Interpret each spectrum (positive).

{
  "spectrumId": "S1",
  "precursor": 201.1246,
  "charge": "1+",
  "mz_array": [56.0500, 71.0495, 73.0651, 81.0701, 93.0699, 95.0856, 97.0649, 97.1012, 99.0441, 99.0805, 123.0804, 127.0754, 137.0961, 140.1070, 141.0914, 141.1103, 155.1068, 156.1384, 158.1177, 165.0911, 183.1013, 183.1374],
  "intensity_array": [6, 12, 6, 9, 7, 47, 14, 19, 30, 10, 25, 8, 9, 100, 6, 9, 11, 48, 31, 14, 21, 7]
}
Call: Ion formula probably C9H17N2O3+. This scan alone may not settle the call. tR 1.7 min.
Fragment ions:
- 56.0500 C3H6N+ loss of C6H11NO3
- 71.0495 C4H7O+ loss of C5H10N2O2
- 73.0651 C4H9O+ loss of C5H8N2O2
- 81.0701 C6H9+ loss of C3H8N2O3
- 93.0699 C7H9+ loss of C2H8N2O3
- 95.0856 C7H11+ loss of C2H6N2O3
- 97.0649 C6H9O+ loss of C3H8N2O2
- 97.1012 C7H13+ loss of C2H4N2O3
- 99.0441 C5H7O2+ loss of C4H10N2O
- 99.0805 C6H11O+ loss of C3H6N2O2
- 123.0804 C8H11O+ loss of CH6N2O2
- 127.0754 C7H11O2+ loss of C2H6N2O
- 140.1070 C8H14NO+ loss of CH3NO2
- 141.0914 C8H13O2+ loss of CH4N2O
- 158.1177 C8H16NO2+ loss of HNCO

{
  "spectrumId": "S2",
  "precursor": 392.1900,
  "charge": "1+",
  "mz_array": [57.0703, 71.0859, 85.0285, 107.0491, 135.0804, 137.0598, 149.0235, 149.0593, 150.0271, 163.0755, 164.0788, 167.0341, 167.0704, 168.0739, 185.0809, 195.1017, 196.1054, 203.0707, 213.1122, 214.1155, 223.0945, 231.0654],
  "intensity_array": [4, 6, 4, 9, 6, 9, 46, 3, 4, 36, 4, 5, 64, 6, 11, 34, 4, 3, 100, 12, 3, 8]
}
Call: Tentatively Dihydrosyringin, COc1cc(CCCO)cc(OC)c1OC1OC(CO)C(O)C(O)C1O or a related isomer (C17H26O9, [M+NH4]+). Likely class: Organooxygen compounds. tR 1.7 min.
Fragment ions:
- 57.0703 C4H9+
- 71.0859 C5H11+
- 85.0285 C4H5O2+
- 107.0491 C7H7O+
- 135.0804 C9H11O+
- 137.0598 C8H9O2+
- 149.0235 C8H5O3+
- 163.0755 C10H11O2+
- 167.0341 C8H7O4+
- 167.0704 C9H11O3+
- 185.0809 C9H13O4+
- 195.1017 C11H15O3+ loss of C6H15NO6
- 213.1122 C11H17O4+ loss of C6H13NO5
Possible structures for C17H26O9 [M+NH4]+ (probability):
- Dihydrosyringin, COc1cc(CCCO)cc(OC)c1OC1OC(CO)C(O)C(O)C1O: 0.62
- not listed: 0.38

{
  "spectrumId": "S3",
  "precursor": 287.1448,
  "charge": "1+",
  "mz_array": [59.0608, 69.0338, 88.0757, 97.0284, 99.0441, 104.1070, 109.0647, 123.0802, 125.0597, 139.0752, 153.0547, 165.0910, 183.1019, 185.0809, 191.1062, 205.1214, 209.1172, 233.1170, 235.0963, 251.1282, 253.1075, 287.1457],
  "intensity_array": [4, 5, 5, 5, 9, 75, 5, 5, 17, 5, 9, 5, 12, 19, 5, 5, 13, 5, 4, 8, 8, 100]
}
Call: Ion formula probably C12H24NaO6+. Another ion of the same compound would help confirm this. tR 1.7 min.

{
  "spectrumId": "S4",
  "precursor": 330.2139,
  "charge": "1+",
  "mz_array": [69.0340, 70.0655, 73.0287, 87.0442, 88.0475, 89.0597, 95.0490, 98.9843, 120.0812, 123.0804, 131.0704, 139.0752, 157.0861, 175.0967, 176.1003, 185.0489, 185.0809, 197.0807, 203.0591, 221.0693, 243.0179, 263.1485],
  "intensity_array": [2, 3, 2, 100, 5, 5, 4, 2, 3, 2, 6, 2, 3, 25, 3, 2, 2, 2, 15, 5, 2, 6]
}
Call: Ion formula probably C13H32NO8+. Another ion of the same compound would help confirm this. tR 1.7 min.
Fragment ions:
- 87.0442 C4H7O2+
- 89.0597 C4H9O2+
- 131.0704 C6H11O3+ loss of C7H21NO5
- 175.0967 C8H15O4+ loss of C5H17NO4
- 263.1485 C12H23O6+ loss of CH9NO2

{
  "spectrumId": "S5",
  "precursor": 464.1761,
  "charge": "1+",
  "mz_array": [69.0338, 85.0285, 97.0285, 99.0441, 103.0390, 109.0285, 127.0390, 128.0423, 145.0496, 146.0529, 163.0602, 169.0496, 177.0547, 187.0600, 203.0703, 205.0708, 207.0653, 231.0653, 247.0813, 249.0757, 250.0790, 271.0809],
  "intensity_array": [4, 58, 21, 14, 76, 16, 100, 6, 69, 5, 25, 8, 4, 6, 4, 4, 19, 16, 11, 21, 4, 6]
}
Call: Tentatively COc1cc(OC2OC(COC(=O)CC(C)(O)CC(=O)O)C(O)C(O)C2O)ccc1O or a related isomer (C19H26O12, [M+NH4]+). tR 1.7 min.
Fragment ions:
- 85.0285 C4H5O2+
- 97.0285 C5H5O2+
- 99.0441 C5H7O2+
- 103.0390 C4H7O3+
- 109.0285 C6H5O2+
- 127.0390 C6H7O3+
- 145.0496 C6H9O4+
- 163.0602 C6H11O5+
- 169.0496 C8H9O4+
- 187.0600 C8H11O5+
- 203.0703 C12H11O3+
- 207.0653 C11H11O4+
- 231.0653 C13H11O4+
- 247.0813 C10H15O7+
- 249.0757 C13H13O5+
- 271.0809 C12H15O7+ loss of C7H15NO5
Possible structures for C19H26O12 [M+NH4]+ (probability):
- COc1cc(OC2OC(COC(=O)CC(C)(O)CC(=O)O)C(O)C(O)C2O)ccc1O: 0.28
- not listed: 0.72

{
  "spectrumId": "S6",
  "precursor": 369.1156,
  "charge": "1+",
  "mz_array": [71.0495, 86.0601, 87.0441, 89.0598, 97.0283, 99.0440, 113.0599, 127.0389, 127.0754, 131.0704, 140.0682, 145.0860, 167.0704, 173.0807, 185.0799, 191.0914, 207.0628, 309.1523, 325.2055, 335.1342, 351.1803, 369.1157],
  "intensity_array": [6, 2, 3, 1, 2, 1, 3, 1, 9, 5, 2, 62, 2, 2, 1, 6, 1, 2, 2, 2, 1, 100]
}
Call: C15H22NaO9+; most likely C15H22O9 as [M+Na]+. No structure assigned. This scan alone may not settle the call. tR 1.6 min.
Fragment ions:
- 71.0495 C4H7O+
- 87.0441 C4H7O2+
- 113.0599 C6H9O2+
- 127.0754 C7H11O2+
- 131.0704 C6H11O3+
- 145.0860 C7H13O3+
- 191.0914 C8H15O5+ loss of C7H7NaO4
- 369.1157 C15H22NaO9+ (precursor)

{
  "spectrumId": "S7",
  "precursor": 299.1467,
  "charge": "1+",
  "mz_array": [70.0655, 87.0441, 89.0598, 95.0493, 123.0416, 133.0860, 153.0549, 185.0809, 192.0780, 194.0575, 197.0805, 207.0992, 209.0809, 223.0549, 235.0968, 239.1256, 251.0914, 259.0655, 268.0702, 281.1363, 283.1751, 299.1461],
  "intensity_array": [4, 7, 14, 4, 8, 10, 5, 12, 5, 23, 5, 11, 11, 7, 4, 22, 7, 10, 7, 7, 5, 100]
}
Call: Mass differences fit H2O to 281.1363, C2H4O2 to 239.1256. Fragments with one fitting formula: 133.0860 C6H13O3+, 95.0493 C6H7O+, 89.0598 C4H9O2+, 87.0441 C4H7O2+, 70.0655 C4H8N+. tR 1.7 min.

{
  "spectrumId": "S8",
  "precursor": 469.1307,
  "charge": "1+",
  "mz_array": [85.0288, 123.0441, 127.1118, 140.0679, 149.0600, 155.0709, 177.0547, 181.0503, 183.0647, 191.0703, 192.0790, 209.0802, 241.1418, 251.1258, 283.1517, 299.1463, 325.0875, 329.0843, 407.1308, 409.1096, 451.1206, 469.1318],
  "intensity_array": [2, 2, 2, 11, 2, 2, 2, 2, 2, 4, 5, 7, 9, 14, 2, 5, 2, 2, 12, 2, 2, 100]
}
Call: Tentatively COc1cc(OC2OC(COC(=O)CC(C)(O)CC(=O)O)C(O)C(O)C2O)ccc1O or a related isomer (C19H26O12, [M+Na]+). tR 1.7 min.
Fragment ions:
- 85.0288 C4H5O2+
- 123.0441 C7H7O2+
- 127.1118 C8H15O+
- 149.0600 C9H9O2+
- 155.0709 C8H11O3+
- 177.0547 C10H9O3+
- 181.0503 C9H9O4+
- 183.0647 C9H11O4+
- 191.0703 C11H11O3+
- 192.0790 C11H12O3+•
- 209.0802 C11H13O4+
- 241.1418 C11H22NaO4+
- 251.1258 C12H20NaO4+
- 329.0843 C12H18NaO9+ loss of C7H8O3
- 407.1308 C18H24NaO9+ loss of CH2O3
- 409.1096 C17H22NaO10+ loss of C2H4O2
- 451.1206 C19H24NaO11+ loss of H2O
- 469.1318 C19H26NaO12+ (precursor)
Possible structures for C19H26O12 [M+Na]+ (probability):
- COc1cc(OC2OC(COC(=O)CC(C)(O)CC(=O)O)C(O)C(O)C2O)ccc1O: 0.51
- not listed: 0.49

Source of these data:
Source: Homo sapiens
Acquired on: Q Exactive
Method: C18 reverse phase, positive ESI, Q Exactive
Time: day 6
Material: oral cavity swab
Extract: ethanol-water (9:1)
